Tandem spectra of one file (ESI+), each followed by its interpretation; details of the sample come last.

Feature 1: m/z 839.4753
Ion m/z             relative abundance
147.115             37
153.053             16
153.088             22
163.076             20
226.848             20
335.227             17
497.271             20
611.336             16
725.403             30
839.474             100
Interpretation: Formula: undetermined. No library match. tR 960 s.

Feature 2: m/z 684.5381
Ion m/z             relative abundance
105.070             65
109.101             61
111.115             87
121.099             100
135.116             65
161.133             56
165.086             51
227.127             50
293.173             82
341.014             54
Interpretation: Fragments with one fitting formula: 109.101 C8H13+, 105.070 C8H9+. Formula: undetermined. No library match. tR 960 s.

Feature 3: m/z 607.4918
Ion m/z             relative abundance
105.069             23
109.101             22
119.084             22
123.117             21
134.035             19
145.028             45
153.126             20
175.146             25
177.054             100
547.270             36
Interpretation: Fragments with one fitting formula: 123.117 C9H15+, 109.101 C8H13+, 105.069 C8H9+. Formula: undetermined. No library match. tR 965 s.

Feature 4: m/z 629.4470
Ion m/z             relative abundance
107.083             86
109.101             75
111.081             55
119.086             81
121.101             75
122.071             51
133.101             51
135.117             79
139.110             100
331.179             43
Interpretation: Fragments with one fitting formula: 135.117 C10H15+, 121.101 C9H13+, 119.086 C9H11+. Formula: undetermined. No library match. tR 966 s.

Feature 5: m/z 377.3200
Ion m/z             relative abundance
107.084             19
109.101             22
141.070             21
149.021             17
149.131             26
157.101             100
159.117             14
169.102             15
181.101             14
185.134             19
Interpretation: Fragments with one fitting formula: 157.101 C12H13+, 141.070 C11H9+, 109.101 C8H13+. Formula: undetermined. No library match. tR 967 s.

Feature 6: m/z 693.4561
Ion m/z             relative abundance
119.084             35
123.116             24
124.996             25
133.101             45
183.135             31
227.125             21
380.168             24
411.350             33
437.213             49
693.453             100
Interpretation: Fragments with one fitting formula: 133.101 C10H13+, 123.116 C9H15+. Formula: undetermined. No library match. tR 968 s.

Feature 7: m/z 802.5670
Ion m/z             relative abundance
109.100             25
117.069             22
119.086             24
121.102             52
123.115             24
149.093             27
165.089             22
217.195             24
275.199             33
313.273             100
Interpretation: Fragments with one fitting formula: 121.102 C9H13+, 119.086 C9H11+, 117.069 C9H9+. Formula: undetermined. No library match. tR 968 s.

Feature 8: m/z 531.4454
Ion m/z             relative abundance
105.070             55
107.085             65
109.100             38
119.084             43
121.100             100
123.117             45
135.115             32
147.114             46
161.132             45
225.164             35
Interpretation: Fragments with one fitting formula: 123.117 C9H15+, 107.085 C8H11+, 105.070 C8H9+. Formula: undetermined. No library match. tR 968 s.

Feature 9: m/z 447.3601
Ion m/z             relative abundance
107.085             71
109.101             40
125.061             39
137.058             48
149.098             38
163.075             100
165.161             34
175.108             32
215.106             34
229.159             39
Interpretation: Fragments with one fitting formula: 109.101 C8H13+. Candidate ion formulas, none certain: C27H47N2O3+ (score 0.11, explains 73%). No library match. tR 970 s.

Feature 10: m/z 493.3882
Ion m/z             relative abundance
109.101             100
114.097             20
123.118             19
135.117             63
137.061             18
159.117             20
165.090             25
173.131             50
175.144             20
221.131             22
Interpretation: Tentative composition C30H53O5+. (p = 0.81). tR 971 s.
Chance of each structure for C30H52O5 [M+H]+: CC(CCC(O)C(C)(C)O)C1C(O)CC2(C)C3CC(O)C4C(C)(C)C(O)CCC45CC35CCC12C 0.15; CC1=C(CCC2C(C)(O)CCC3OC(C)(C)C(O)CCC32C)C(C)(C)C2CCC(C)(O)C2CC1O 0.06; other 0.79

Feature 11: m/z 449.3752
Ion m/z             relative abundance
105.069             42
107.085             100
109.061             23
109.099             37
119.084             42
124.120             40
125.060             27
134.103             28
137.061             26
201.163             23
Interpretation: Main product ions: 201.163 C15H21+, 119.084 C9H11+, 109.061 C5H10NaO+, 107.085 C8H11+, 105.069 C8H9+. Tentative composition C30H50NaO+. (p = 0.55). tR 972 s.
Chance of each structure for C30H50O [M+Na]+: lanosterol, CC(C)=CCCC(C)C1CCC2(C)C3=C(CCC12C)C1(C)CCC(O)C(C)(C)C1CC3 0.24; other 0.76

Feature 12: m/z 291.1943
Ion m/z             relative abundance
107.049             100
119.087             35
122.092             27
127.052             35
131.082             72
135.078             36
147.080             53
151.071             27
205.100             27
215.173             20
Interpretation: Main product ions: 147.080 C10H11O+, 127.052 C10H7+, 107.049 C7H7O+. Tentative composition C18H27O3+. Much of the strong signal is not assigned to this ion. tR 975 s.

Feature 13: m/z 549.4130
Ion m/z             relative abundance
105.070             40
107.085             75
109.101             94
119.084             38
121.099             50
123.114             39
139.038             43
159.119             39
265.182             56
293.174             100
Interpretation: Fragments with one fitting formula: 109.101 C8H13+, 107.085 C8H11+, 105.070 C8H9+. Formula: undetermined. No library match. tR 976 s.

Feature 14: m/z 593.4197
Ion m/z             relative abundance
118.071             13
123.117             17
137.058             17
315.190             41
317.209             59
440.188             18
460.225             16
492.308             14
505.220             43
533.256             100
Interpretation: Fragments with one fitting formula: 123.117 C9H15+. Formula: undetermined. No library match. tR 977 s.

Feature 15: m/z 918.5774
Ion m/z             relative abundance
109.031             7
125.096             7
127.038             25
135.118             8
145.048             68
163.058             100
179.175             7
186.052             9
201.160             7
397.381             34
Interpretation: Fragment formulas: 397.381 C29H49+, 163.058 C6H11O5+, 145.048 C6H9O4+. C47H84NO16+; most likely C47H80O16 as [M+NH4]+. No structure assigned. (p = 0.81). tR 977 s.
Chance of each structure for C47H80O16 [M+NH4]+: CCC(CCC(C)C1CCC2C3CC=C4CC(OC5OC(COC6OC(CO)C(O)C(O)C6O)C(O)C(O)C5OC5OC(CO)C(O)C(O)C5O)CCC4(C)C3CCC12C)C(C)C 0.19; CCC(CCC(C)C1CCC2C3C=CC4CC(OC5OC(COC6OC(CO)C(O)C(O)C6O)C(O)C(O)C5OC5OC(CO)C(O)C(O)C5O)CCC4(C)C3CCC12C)C(C)C 0.11; CCC(CCC(C)C1CCC2C3CC=C4CC(OC5OC(CO)C(O)C(OC6OC(CO)C(O)C(O)C6O)C5OC5OC(CO)C(O)C(O)C5O)CCC4(C)C3CCC12C)C(C)C (in silico) 0.03; other 0.67

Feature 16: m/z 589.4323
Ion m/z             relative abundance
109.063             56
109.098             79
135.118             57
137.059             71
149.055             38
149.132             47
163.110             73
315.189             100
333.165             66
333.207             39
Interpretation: Formula: undetermined. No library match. tR 978 s.

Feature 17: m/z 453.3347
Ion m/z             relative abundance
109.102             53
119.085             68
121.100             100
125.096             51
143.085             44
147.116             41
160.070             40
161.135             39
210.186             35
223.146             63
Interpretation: Assigned ions: 121.100 C9H13+, 119.085 C9H11+. Tentative composition C30H45O3+. (p = 0.73). tR 978 s.

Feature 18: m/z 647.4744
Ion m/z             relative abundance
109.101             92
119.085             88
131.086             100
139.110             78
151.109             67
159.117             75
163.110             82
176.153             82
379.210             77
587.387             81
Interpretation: Fragments with one fitting formula: 159.117 C12H15+, 131.086 C10H11+, 109.101 C8H13+. Formula: undetermined. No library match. tR 984 s.

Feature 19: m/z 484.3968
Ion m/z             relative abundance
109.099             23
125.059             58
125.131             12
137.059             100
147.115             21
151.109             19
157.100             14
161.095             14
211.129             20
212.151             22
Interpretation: Fragments with one fitting formula: 125.131 C9H17+. Formula: undetermined. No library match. tR 984 s.

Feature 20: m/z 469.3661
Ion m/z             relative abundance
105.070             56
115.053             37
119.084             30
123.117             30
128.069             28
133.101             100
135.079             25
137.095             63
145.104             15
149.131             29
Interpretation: Fragments with one fitting formula: 133.101 C10H13+, 123.117 C9H15+, 105.070 C8H9+. Formula: undetermined. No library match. tR 985 s.

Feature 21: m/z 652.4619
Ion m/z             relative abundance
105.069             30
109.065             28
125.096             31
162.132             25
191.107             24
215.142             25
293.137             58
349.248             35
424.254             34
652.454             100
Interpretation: Fragments with one fitting formula: 105.069 C8H9+. Formula: undetermined. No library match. tR 988 s.

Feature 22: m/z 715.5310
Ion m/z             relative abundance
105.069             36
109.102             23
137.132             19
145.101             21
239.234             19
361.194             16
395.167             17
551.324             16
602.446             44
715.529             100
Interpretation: Fragments with one fitting formula: 145.101 C11H13+, 109.102 C8H13+. Formula: undetermined. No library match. tR 989 s.

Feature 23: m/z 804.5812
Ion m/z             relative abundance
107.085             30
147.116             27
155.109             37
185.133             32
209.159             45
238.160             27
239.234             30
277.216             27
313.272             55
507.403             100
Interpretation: Formula: undetermined. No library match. tR 989 s.

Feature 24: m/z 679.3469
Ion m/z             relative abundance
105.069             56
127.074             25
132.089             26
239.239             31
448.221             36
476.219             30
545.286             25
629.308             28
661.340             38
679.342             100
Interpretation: Fragments with one fitting formula: 105.069 C8H9+. Formula: undetermined. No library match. tR 991 s.

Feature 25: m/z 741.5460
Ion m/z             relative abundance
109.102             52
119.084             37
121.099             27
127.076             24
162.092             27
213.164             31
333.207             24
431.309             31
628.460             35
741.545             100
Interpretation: Fragments with one fitting formula: 127.076 C7H11O2+, 109.102 C8H13+. Formula: undetermined. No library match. tR 992 s.

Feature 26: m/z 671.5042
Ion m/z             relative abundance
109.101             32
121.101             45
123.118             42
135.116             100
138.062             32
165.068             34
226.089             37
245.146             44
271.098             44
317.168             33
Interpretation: Fragments with one fitting formula: 135.116 C10H15+, 121.101 C9H13+, 109.101 C8H13+. Formula: undetermined. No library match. tR 993 s.

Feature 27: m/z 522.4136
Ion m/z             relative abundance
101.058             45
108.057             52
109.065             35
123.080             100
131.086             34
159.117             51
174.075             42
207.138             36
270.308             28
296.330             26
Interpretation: Fragments with one fitting formula: 159.117 C12H15+, 131.086 C10H11+. Formula: undetermined. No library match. tR 995 s.

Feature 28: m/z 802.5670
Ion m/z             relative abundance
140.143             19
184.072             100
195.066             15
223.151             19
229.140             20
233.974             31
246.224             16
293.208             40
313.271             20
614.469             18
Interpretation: Fragments with one fitting formula: 140.143 C9H18N+. Formula: undetermined. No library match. tR 997 s.

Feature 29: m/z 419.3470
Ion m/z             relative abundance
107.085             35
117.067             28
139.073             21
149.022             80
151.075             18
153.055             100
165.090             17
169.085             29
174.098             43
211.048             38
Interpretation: Fragments with one fitting formula: 107.085 C8H11+. Formula: undetermined. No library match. tR 998 s.

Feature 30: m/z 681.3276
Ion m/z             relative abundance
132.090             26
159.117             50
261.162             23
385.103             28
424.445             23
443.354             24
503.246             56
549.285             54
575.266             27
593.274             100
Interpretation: Losses from the precursor: C5H8O4 to 549.285. Fragments with one fitting formula: 159.117 C12H15+. Formula: undetermined. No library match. tR 1000 s.

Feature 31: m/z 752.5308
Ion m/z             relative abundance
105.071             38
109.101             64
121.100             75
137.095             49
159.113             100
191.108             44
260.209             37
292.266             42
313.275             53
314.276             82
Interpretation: Fragments with one fitting formula: 109.101 C8H13+. Formula: undetermined. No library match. tR 1000 s.

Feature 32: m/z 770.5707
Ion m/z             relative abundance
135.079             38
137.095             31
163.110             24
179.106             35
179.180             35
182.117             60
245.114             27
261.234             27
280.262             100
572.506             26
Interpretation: Fragment formulas: 280.262 C18H34NO+, 182.117 C10H16NO2+, 179.180 C13H23+, 179.106 C11H15O2+, 137.095 C9H13O+, 135.079 C9H11O+. Tentative composition C43H81NO8P+. (p = 0.59). tR 1003 s.

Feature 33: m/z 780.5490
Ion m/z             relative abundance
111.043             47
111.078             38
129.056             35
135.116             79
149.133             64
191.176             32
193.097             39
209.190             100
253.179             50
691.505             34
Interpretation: Fragments with one fitting formula: 149.133 C11H17+. Formula: undetermined. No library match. tR 1003 s.

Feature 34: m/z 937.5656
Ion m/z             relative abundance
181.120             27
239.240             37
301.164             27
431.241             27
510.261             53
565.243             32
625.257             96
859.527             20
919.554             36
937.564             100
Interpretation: Losses from the precursor: H2O to 919.554. Formula: undetermined. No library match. tR 1003 s.

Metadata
Source: Oldenlandia diffusa
Acquired on: 6545 Q-TOF LC/MS
Preparation in this study: 50% ethanol extract; LC-Q-TOF (Agilent 6545), positive ion mode, data-dependent acquisition.
Study design: Herbal medicine extract of Oldenlandia diffusa (BHSSC) was prepared with 50% ethanol and profiled by LC-Q-TOF in positive ion mode. Five replicate data-dependent acquisition runs are provided with no comparison groups.
Material: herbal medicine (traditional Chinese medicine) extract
Extract: 50% ethanol
Project: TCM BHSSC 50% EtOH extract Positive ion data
Keywords: TCM, 50% EtOH extract
